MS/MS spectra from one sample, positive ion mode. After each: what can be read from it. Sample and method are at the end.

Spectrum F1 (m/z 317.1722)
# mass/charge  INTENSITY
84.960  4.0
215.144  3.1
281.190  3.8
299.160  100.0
Ion formula probably C17H26NaO4+. This scan alone may not settle the call. Retention time: 758 s. CE 32.

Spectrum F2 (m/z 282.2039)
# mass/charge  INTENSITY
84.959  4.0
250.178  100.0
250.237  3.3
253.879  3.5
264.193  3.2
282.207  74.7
Neutral losses: CH4O to 250.178. Retention time: 758 s. CE 32.

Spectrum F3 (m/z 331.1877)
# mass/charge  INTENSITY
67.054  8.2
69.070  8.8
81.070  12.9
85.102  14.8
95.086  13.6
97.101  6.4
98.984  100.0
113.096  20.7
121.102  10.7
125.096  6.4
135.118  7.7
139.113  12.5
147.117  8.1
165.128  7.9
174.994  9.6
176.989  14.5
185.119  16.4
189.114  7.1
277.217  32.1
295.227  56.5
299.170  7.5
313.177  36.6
Ion formula probably C18H28NaO4+. This scan alone may not settle the call. Confidence 0.76. The spectrum may be mixed. Retention time: 758 s. CE 32.
Peak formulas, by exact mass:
67.054 = C5H7+
69.070 = C5H9+
81.070 = C6H9+
85.102 = C6H13+
95.086 = C7H11+
97.101 = C7H13+
113.096 = C7H13O+
121.102 = C9H13+
125.096 = C8H13O+
135.118 = C10H15+
139.113 = C9H15O+
147.117 = C11H15+
165.128 = C11H17O+
313.177 = C18H26NaO3+ loss of H2O

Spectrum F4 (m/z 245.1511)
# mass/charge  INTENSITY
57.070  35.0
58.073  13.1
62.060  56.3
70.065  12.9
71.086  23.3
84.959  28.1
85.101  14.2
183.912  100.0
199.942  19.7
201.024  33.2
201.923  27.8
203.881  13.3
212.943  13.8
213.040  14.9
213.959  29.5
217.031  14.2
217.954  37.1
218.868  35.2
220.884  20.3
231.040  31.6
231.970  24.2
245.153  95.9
Low-mass fragments fit 71.086 C5H11+, 70.065 C4H8N+, 62.060 C2H8NO+, 57.070 C4H9+. The spectrum may be mixed. Retention time: 759 s. CE 32.

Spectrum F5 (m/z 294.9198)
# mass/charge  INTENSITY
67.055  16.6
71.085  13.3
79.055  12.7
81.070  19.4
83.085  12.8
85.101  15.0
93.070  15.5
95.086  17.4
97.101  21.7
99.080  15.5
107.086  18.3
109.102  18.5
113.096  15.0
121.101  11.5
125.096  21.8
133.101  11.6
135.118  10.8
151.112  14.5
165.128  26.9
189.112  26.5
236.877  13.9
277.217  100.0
Likely inorganic or metal-containing ion. This scan alone may not settle the call. Confidence 0.78. The spectrum may be mixed. Retention time: 759 s. CE 32.

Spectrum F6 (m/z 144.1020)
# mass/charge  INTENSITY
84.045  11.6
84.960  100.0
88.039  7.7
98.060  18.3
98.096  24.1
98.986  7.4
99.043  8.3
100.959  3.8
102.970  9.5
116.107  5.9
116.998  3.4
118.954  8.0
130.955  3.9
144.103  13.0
Composition C7H14NO2+; not identified further. Some main peaks are unassigned, so the spectrum may be mixed. Retention time: 759 s. CE 32.

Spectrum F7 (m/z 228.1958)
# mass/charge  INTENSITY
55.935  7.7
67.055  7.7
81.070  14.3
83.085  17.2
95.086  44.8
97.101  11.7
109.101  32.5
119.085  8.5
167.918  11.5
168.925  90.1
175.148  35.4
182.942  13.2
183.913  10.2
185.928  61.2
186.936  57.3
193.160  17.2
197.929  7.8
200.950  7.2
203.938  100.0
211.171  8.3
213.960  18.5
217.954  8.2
Ion formula probably C13H26NO2+. This spectrum alone may not be enough to confirm it. Some main peaks are unassigned, so the spectrum may be mixed. The spectrum may be mixed. Retention time: 759 s. CE 32.

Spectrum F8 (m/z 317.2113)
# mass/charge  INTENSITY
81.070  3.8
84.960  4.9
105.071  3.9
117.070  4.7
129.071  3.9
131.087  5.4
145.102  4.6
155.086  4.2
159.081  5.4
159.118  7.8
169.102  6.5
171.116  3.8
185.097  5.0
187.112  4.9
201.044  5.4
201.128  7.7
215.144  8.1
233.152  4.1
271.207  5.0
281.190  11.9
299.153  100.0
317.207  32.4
Ion formula probably C20H29O3+. Some main peaks are unassigned, so the spectrum may be mixed. The spectrum may be mixed. Retention time: 759 s. CE 32.

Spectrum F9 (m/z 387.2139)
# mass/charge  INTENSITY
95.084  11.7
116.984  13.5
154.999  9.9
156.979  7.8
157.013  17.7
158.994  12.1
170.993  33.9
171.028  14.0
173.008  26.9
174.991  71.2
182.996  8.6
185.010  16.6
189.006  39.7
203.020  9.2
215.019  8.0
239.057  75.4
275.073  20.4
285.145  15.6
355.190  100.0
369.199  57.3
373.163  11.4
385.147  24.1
Ion formula probably C21H32NaO5+. This scan alone may not settle the call. The spectrum may be mixed. Retention time: 759 s. CE 32.

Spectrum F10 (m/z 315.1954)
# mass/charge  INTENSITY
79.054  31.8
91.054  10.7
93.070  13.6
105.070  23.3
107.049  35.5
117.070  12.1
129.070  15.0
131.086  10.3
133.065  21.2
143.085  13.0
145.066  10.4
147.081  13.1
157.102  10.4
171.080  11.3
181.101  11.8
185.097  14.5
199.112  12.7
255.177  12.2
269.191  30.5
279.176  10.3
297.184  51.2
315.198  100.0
Neutral losses: CH2O2 to 269.191. Low-mass fragments fit 157.102 C12H13+, 143.085 C11H11+, 131.086 C10H11+, 129.070 C10H9+, 117.070 C9H9+, 107.049 C7H7O+, 105.070 C8H9+, 93.070 C7H9+, 91.054 C7H7+, 79.054 C6H7+. Retention time: 759 s. CE 32.

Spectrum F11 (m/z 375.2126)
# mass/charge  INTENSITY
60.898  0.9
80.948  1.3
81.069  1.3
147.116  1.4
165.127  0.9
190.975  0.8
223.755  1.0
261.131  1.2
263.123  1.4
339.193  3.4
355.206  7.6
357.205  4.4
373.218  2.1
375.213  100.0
Ion formula probably C20H32NaO5+. This scan alone may not settle the call. Retention time: 760 s. CE 32.

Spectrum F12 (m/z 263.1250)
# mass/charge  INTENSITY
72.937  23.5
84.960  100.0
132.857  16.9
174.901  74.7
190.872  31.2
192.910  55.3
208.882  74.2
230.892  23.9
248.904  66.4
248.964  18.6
Likely inorganic or metal-containing ion. Confidence 0.80. The spectrum may be mixed. Retention time: 760 s. CE 32.

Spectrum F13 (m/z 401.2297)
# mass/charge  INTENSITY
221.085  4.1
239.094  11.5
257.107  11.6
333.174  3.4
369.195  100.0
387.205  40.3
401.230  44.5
Ion formula probably C22H34NaO5+. This scan alone may not settle the call. Some main peaks are unassigned, so the spectrum may be mixed. The spectrum may be mixed. Retention time: 760 s. CE 32.

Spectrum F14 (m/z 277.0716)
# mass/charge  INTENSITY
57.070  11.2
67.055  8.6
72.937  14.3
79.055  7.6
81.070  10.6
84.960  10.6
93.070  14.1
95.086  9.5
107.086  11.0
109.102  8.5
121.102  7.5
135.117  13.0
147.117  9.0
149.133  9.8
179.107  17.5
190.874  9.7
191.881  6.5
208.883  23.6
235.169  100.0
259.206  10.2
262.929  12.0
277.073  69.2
Likely inorganic or metal-containing ion. This scan alone may not settle the call. Confidence 0.78. The spectrum may be mixed. Retention time: 761 s. CE 32.

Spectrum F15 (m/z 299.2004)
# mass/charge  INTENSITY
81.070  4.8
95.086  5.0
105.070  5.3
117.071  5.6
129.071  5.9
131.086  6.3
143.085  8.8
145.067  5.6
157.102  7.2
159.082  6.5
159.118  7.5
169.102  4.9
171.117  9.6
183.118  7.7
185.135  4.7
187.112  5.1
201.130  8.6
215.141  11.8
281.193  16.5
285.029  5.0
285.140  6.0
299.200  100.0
Composition C20H27O2+; not identified further. This scan alone may not settle the call. Retention time: 761 s. CE 32.

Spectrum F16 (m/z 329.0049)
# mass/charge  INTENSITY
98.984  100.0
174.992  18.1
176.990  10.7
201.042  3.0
Ion formula probably C9H19Cl3O4P+. The selected precursor is its M+2 isotope peak. Confidence 0.78. Retention time: 761 s. CE 32.

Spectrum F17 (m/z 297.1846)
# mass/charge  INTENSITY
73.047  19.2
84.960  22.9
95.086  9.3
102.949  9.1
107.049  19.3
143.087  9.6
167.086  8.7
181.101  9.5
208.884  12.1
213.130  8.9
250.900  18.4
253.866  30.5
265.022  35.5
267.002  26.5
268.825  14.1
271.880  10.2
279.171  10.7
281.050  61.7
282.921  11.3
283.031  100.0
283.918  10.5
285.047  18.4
Low-mass fragments fit 107.049 C7H7O+, 95.086 C7H11+. The spectrum may be mixed. Retention time: 761 s. CE 32.

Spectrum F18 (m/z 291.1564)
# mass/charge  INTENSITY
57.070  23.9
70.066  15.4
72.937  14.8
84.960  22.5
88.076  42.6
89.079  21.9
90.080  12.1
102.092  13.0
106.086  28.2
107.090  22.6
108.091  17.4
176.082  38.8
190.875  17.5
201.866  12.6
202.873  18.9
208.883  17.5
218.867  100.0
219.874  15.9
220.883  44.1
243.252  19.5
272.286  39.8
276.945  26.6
Likely inorganic or metal-containing ion. This scan alone may not settle the call. Confidence 0.78. Retention time: 762 s. CE 32.

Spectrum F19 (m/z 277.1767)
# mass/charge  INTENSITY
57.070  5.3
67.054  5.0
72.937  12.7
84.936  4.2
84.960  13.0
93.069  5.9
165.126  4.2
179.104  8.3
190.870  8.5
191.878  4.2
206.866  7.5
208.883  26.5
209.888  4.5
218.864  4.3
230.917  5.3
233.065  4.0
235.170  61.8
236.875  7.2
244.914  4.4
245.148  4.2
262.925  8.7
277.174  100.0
Likely inorganic or metal-containing ion. Confidence 0.80. The spectrum may be mixed. Retention time: 762 s. CE 32.

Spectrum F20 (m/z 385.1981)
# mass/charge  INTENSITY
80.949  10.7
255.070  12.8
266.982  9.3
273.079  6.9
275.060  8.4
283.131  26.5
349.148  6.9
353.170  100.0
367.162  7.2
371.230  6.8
Composition C21H30NaO5+; not identified further. This ion alone may not settle the call. The spectrum may be mixed. Retention time: 762 s. CE 32.

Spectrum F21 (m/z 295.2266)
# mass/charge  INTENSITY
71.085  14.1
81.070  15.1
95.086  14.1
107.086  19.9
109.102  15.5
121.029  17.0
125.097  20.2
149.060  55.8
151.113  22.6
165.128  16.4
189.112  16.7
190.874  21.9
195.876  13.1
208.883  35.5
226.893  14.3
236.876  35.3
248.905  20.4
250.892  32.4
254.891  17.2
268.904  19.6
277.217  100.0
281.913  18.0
Neutral losses: H2O to 277.217. Low-mass fragments fit 165.128 C11H17O+, 109.102 C8H13+, 95.086 C7H11+, 81.070 C6H9+, 71.085 C5H11+. Retention time: 762 s. CE 32.

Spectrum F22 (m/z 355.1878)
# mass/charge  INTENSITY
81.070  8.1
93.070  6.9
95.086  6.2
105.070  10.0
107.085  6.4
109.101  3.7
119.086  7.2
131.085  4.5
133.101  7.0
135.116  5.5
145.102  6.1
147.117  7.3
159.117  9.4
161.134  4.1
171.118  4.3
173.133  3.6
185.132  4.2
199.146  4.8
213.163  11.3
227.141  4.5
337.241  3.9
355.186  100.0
Likely formula C20H28O4 ([M+Na]+, ion C20H28NaO4+). Confidence 0.74. Retention time: 762 s. CE 32.
Peak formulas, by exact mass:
81.070 = C6H9+
93.070 = C7H9+
95.086 = C7H11+
105.070 = C8H9+
107.085 = C8H11+
109.101 = C8H13+
119.086 = C9H11+
131.085 = C10H11+
133.101 = C10H13+
135.116 = C10H15+
145.102 = C11H13+
147.117 = C11H15+
159.117 = C12H15+
171.118 = C13H15+
173.133 = C13H17+
227.141 = C14H20NaO+
355.186 = precursor

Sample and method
MS platform: Thermo Q Exactive HF-X Orbitrap
This injection: run type: pooled QC; material: Seminal plasma; chromatography: Reversed phase; Acquity UPLC HSS T3 C18 (100 x 2.1mm, 1.8um)
Project: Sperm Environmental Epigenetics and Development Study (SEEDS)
